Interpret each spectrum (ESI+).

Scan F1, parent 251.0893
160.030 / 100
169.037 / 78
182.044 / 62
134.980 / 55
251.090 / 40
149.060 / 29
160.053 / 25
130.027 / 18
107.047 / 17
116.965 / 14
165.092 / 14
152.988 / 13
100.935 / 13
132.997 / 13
Ion formula probably C11H16NaO5+. Another ion of the same compound would help confirm this. Much of the strong signal is not assigned to this ion. tR 1.8 min.

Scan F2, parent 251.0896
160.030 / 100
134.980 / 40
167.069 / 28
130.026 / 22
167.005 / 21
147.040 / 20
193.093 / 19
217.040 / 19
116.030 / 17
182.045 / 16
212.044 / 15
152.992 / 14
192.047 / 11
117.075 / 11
Ion formula probably C11H16NaO5+. Another ion of the same compound would help confirm this. Much of the strong signal is not assigned to this ion. tR 1.9 min.

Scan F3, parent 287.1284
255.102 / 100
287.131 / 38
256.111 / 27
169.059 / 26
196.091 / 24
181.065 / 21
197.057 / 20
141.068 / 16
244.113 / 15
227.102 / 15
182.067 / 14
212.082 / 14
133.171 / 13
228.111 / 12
Ion C17H19O4+, likely [M+H]+ of C17H18O4; structure open. tR 3.4 min.

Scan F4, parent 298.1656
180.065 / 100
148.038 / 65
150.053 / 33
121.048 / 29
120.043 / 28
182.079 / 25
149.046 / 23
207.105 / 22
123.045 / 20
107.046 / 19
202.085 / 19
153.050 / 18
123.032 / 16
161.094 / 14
Ion formula probably C15H24NO5+. tR 3.6 min.
Fragment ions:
120.043 = C7H6NO+
121.048 = C4H9O4+
123.045 = C7H7O2+
148.038 = C8H6NO2+
149.046 = C5H9O5+
150.053 = C8H8NO2+
161.094 = C11H13O+
180.065 = C9H10NO3+
182.079 = C9H12NO3+
202.085 = C12H12NO2+ loss of C3H12O3

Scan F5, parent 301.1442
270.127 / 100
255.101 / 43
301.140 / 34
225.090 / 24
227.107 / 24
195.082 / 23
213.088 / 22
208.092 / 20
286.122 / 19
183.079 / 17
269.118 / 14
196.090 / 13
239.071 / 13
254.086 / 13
Ion C18H21O4+, likely [M+H]+ of C18H20O4; structure open. tR 3.7 min.
Fragment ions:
183.079 = C13H11O+
195.082 = C14H11O+
225.090 = C15H13O2+ loss of C3H8O2
227.107 = C15H15O2+ loss of C3H6O2
239.071 = C15H11O3+ loss of C3H10O
255.101 = C16H15O3+ loss of C2H6O
269.118 = C17H17O3+ loss of CH4O
301.140 = C18H21O4+ precursor
Chance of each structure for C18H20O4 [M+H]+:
2,3,5,7-tetramethoxy-9,10-dihydrophenanthrene, COc1cc2c(c(OC)c1)-c1cc(OC)c(OC)cc1CC2, p=44%
2,3,6,7-tetramethoxy-9,10-dihydroanthracene, COc1cc2c(cc1OC)Cc1cc(OC)c(OC)cc1C2, p=6%
other, p=50%

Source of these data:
MS platform: Maxis II HD Bruker q-TOF
This injection: material: 6-(3-hydroxybutan-2-yl)-5-(hydroxymethyl)-4-methoxypyran-2-one; run type: standard
Study: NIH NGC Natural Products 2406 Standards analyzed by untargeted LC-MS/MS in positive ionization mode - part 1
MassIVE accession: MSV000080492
